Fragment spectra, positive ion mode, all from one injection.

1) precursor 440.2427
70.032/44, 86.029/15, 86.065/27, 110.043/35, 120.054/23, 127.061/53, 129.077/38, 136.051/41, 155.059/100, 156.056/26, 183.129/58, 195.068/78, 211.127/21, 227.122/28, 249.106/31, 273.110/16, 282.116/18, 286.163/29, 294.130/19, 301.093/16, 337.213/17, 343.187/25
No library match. Formula: undetermined. Fragments with one fitting formula: 156.056 C9H6N3+. Retention time: 2.1 min.

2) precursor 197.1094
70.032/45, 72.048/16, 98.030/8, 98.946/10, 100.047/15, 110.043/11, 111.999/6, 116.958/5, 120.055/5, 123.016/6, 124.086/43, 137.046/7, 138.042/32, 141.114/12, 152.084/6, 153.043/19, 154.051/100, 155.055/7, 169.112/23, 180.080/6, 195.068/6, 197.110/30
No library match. Formula: undetermined. Retention time: 1.3 min.

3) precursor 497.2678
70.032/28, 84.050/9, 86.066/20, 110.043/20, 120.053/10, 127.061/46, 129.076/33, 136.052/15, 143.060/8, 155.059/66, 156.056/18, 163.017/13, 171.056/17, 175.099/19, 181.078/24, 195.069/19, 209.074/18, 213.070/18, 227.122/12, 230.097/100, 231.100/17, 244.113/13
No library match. Formula: undetermined. Fragments with one fitting formula: 143.060 C9H7N2+. Retention time: 1.8 min.

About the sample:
Species: Paenibacillus
MS platform: impact HD
This injection: treatment: coffee extract; medium: Nutrient Broth; time: 48 h; material: bacterial culture extract
Study: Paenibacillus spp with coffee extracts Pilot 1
Keywords: Paenibacillus, Coffee
MassIVE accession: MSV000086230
